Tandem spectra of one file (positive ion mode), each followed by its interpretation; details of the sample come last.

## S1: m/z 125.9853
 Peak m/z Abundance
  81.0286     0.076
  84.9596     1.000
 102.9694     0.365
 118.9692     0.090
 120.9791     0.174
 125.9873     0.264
Reads as calcium adduct ion (CaC3H4NO2+). Confidence 0.65. Eluted at 13.6 min.

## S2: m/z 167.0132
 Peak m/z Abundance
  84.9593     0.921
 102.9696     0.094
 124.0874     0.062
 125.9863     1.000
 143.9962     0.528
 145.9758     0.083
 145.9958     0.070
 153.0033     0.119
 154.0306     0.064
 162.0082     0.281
Reads as calcium adduct ion (CaC5H7N2O2+). This scan alone may not settle the call. Confidence 0.82. Eluted at 13.5 min.

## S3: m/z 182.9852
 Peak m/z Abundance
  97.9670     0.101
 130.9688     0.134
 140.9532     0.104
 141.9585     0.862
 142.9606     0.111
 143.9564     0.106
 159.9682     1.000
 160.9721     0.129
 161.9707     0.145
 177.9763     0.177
Likely inorganic or metal-containing ion. Confidence 0.80. Eluted at 13.6 min.

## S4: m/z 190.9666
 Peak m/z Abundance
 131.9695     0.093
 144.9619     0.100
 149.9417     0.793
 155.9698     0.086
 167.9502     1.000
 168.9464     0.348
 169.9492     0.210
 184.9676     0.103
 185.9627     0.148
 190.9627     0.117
Likely inorganic or metal-containing ion. Confidence 0.65. Eluted at 13.5 min.

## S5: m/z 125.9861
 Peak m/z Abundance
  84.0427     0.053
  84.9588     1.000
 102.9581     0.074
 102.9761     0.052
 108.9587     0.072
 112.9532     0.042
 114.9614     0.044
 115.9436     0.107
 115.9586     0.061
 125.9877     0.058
Likely inorganic or metal-containing ion. This scan alone may not settle the call. Confidence 0.72. Eluted at 13.5 min.

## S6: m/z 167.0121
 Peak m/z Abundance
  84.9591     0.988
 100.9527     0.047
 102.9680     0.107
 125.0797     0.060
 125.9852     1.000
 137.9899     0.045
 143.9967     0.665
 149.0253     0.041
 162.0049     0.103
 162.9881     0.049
Likely inorganic or metal-containing ion. Confidence 0.80. Eluted at 13.5 min.

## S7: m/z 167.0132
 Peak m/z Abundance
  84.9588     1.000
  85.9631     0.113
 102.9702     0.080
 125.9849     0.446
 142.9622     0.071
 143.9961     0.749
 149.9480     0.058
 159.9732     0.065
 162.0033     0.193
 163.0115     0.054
Likely inorganic or metal-containing ion. Confidence 0.80. Eluted at 13.5 min.

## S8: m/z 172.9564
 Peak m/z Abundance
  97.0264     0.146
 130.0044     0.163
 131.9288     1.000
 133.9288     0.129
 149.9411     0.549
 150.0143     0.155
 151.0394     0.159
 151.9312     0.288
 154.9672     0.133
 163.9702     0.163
Likely inorganic or metal-containing ion. Confidence 0.65. Eluted at 13.6 min.

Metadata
Instrument: maXis
Sample metadata: run type: standard; method: maXis
Project: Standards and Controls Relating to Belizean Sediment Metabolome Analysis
